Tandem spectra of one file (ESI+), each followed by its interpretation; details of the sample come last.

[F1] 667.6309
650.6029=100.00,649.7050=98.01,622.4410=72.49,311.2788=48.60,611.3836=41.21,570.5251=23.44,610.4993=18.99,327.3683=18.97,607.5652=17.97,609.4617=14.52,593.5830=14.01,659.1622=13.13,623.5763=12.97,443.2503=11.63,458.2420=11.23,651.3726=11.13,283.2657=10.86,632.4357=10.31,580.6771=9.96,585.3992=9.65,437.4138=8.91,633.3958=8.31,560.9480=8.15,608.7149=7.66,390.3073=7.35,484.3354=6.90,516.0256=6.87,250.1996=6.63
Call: Best ion formula, uncertain: C41H83N2O4+. A better scan would help confirm this. Retention time: 68.8 min.

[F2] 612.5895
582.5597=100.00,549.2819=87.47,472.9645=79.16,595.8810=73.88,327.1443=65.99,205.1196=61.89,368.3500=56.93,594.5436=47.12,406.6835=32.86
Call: The ion is C38H78NO4+. Retention time: 68.9 min.

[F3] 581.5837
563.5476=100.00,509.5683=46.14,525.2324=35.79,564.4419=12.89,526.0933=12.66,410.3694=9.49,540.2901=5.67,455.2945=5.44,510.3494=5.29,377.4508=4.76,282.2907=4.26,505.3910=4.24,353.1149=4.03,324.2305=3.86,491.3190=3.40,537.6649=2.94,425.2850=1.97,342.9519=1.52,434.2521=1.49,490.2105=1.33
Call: Best ion formula, uncertain: C38H77O3+. A better scan would help confirm this. Retention time: 69.0 min.

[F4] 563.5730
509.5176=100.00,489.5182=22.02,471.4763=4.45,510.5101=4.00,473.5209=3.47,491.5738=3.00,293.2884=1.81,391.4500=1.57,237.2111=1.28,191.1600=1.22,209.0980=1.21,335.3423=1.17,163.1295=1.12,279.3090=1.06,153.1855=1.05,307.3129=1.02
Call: Best ion formula, uncertain: C38H75O2+. This ion alone may not settle the call. Much of the strong signal is not assigned to this ion. Retention time: 69.0 min.

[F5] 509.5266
509.5287=100.00 (precursor),103.0752=89.65 (C5H11O2+),97.1011=77.44 (C7H13+),95.0854=70.36 (C7H11+),135.1166=66.50 (C10H15+),139.1113=60.60 (C9H15O+),149.1322=59.72 (C11H17+),109.1010=59.62 (C8H13+),121.1010=58.40 (C9H13+),153.1271=48.12 (C10H17O+),125.0958=45.80 (C8H13O+),163.1477=44.73 (C12H19+),117.0908=42.33 (C6H13O2+),111.1167=36.79 (C8H15+),167.1427=32.54 (C11H19O+),177.1633=31.08 (C13H21+),97.0647=28.91 (C6H9O+),111.0802=28.64 (C7H11O+),123.1167=28.61 (C9H15+),243.2311=28.15 (C15H31O2+),229.2161=28.12 (C14H29O2+),107.0852=26.98 (C8H11+),215.1999=26.61 (C13H27O2+),181.1582=26.37 (C12H21O+),101.0596=25.68 (C5H9O2+),271.2621=24.78 (C17H35O2+),201.1843=24.39 (C12H25O2+),187.1687=23.97 (C11H23O2+)
Call: Tentatively Methyl Tritriacontanoate, CCCCCCCCCCCCCCCCCCCCCCCCCCCCCCCCC(=O)OC or a related isomer (C34H68O2, [M+H]+). Class: Fatty Acyls. Estimated probability 0.51. Retention time: 69.0 min.
Ranked candidates for C34H68O2 [M+H]+: Methyl Tritriacontanoate, CCCCCCCCCCCCCCCCCCCCCCCCCCCCCCCCC(=O)OC: 0.14 | decyl tetracosanoate, CCCCCCCCCCCCCCCCCCCCCCCC(=O)OCCCCCCCCCC: 0.08 | octyl hexacosanoate, CCCCCCCCCCCCCCCCCCCCCCCCCC(=O)OCCCCCCCC: 0.06 | none of these: 0.72

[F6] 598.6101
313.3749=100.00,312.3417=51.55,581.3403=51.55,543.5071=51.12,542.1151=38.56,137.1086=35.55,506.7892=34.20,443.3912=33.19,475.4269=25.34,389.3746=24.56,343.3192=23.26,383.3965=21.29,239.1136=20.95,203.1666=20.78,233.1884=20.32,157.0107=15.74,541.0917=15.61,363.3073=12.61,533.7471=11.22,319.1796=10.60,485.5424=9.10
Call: Best ion formula, uncertain: C38H80NO3+. This ion alone may not settle the call. Retention time: 69.0 min.

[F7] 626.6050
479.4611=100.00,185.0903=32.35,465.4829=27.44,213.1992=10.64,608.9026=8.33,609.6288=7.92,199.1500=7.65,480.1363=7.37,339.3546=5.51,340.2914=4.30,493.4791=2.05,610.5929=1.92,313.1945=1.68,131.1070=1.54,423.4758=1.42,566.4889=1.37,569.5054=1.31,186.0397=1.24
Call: Best ion formula, uncertain: C39H80NO4+. A better scan would help confirm this. Much of the strong signal is not assigned to this ion. Retention time: 69.0 min.

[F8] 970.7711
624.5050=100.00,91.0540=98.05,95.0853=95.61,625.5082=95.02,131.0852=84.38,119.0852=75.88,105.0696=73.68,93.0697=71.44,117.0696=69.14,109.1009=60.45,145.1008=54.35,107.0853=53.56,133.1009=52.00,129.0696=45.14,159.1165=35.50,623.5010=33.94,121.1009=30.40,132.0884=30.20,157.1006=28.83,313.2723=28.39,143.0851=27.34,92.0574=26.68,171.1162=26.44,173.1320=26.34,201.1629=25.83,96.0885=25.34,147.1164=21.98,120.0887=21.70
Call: Best ion formula, uncertain: C63H102NO6+. The selected precursor is its M+2 isotope peak. Estimated probability 0.61. Retention time: 69.0 min.

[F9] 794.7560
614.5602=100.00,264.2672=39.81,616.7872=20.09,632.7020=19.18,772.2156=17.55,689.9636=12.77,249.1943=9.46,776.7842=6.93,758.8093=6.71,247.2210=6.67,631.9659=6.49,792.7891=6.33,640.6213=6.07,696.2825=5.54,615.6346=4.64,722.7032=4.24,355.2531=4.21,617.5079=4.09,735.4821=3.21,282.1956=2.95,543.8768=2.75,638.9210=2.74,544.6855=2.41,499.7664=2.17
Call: Best ion formula, uncertain: C50H100NO5+. Retention time: 69.1 min.

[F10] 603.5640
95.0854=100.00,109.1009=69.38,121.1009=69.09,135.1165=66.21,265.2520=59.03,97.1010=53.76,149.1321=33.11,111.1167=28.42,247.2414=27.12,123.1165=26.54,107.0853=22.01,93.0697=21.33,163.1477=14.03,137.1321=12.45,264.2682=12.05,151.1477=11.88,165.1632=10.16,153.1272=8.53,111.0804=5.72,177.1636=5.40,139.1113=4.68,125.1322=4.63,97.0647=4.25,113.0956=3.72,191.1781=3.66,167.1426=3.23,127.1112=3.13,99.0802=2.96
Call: Tentative formulas, best first: C35H75N2O5+ (score 0.63, explains 100%). Under C35H75N2O5+: assigned ions: 265.2520 C18H33O+, 264.2682 C18H34N+, 247.2414 C18H31+, 177.1636 C13H21+, 165.1632 C12H21+, 163.1477 C12H19+, 153.1272 C10H17O+, 151.1477 C11H19+, 149.1321 C11H17+, 139.1113 C9H15O+, 137.1321 C10H17+, 135.1165 C10H15+, 125.1322 C9H17+, 123.1165 C9H15+, 121.1009 C9H13+, 111.1167 C8H15+, 111.0804 C7H11O+, 109.1009 C8H13+, 107.0853 C8H11+, 97.1010 C7H13+, 97.0647 C6H9O+, 95.0854 C7H11+, 93.0697 C7H9+. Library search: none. Retention time: 69.1 min.

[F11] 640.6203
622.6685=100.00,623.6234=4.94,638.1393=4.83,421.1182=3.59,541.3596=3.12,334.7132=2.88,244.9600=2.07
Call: Best ion formula, uncertain: C40H82NO4+. A better scan would help confirm this. Much of the strong signal is not assigned to this ion. Retention time: 69.1 min.

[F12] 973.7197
645.5194=100.00 (C42H70NaO3+),646.5168=31.64 (C40H70O6+•),717.5081=26.45,718.5789=11.04,623.5777=4.50 (C43H75O2+),351.2534=3.29,624.5731=1.96,956.8551=1.46,647.3824=1.29,695.5624=1.07
Call: Best ion formula, uncertain: C63H98NaO6+. Retention time: 69.1 min.

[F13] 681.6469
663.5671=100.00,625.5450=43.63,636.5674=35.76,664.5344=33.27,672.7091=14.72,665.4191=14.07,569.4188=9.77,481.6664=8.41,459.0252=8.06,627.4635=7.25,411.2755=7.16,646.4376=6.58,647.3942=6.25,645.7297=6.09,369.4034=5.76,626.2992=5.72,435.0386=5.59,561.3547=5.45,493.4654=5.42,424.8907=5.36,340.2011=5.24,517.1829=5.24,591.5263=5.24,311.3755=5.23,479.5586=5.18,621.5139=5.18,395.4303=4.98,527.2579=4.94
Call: Best ion formula, uncertain: C42H85N2O4+. A better scan would help confirm this. Much of the strong signal is not assigned to this ion. Retention time: 69.3 min.

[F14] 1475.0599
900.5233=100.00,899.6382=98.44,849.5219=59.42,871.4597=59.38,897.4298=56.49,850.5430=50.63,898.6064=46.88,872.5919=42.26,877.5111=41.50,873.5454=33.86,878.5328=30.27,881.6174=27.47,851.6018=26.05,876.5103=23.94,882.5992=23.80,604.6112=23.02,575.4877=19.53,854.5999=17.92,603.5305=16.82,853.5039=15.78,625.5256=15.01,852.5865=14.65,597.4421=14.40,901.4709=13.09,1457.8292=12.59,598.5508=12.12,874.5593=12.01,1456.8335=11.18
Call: Best ion formula, uncertain: C81H154NO17P2+. Much of the strong signal is not assigned to this ion. Retention time: 69.3 min.

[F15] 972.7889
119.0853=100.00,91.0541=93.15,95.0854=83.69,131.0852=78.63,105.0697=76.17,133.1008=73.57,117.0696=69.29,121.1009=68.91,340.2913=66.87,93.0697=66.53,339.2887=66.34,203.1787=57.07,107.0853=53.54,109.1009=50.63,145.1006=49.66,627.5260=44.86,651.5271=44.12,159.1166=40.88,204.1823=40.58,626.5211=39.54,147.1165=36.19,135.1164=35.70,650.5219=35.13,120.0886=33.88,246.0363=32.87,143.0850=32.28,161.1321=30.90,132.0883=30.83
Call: Small ions: 161.1321 C12H17+, 159.1166 C12H15+, 147.1165 C11H15+, 145.1006 C11H13+, 143.0850 C11H11+, 135.1164 C10H15+, 133.1008 C10H13+, 131.0852 C10H11+, 121.1009 C9H13+, 119.0853 C9H11+, 117.0696 C9H9+, 109.1009 C8H13+, 107.0853 C8H11+, 105.0697 C8H9+, 95.0854 C7H11+, 93.0697 C7H9+, 91.0541 C7H7+. Possible markers: 91.0541 (benzyl or tropylium). No formula scored well. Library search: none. Retention time: 69.5 min.

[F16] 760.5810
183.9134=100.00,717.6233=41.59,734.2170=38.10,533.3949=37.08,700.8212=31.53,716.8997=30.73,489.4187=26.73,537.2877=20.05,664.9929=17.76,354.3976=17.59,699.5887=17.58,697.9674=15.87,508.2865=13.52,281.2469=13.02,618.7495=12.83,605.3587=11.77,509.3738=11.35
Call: Best ion formula, uncertain: C42H83NO8P+. Retention time: 69.5 min.

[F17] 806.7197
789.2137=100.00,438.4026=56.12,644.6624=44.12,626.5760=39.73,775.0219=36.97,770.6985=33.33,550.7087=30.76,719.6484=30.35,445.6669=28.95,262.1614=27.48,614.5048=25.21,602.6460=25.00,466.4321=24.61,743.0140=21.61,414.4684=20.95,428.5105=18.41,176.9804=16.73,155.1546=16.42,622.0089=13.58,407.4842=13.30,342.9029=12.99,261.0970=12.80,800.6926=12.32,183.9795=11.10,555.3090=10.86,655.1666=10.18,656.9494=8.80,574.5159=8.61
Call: Best ion formula, uncertain: C50H96NO6+. A better scan would help confirm this. Retention time: 69.5 min.

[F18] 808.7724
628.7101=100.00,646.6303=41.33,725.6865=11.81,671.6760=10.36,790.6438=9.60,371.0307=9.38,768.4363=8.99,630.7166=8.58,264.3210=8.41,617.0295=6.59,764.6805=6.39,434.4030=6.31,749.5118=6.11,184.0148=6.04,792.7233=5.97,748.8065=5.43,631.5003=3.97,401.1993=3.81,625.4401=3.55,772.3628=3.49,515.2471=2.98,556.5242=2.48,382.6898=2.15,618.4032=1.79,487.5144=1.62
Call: Best ion formula, uncertain: C51H102NO5+. A better scan would help confirm this. Retention time: 69.6 min.

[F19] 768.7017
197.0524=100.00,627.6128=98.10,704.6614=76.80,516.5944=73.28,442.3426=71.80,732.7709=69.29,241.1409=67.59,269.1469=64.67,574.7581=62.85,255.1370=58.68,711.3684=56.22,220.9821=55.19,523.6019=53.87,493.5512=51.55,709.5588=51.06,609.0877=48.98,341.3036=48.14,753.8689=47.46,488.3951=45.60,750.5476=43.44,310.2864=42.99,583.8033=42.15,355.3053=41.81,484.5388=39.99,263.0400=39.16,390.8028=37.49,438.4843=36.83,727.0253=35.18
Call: Best ion formula, uncertain: C47H94NO6+. A better scan would help confirm this. Retention time: 69.6 min.

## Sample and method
Organism: Mus musculus
Instrument: LTQ Orbitrap Velos
Run details: time: 1 days; method: LC-MS/MS lipidomics, positive mode, C18 150 mm; extract: MPLEx chloroform/methanol, lipid phase; material: brain cortex; treatment: mock (PBS); strain: C57BL/6J
Study: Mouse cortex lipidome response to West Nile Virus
Tags: omics, lipidomics, WNV
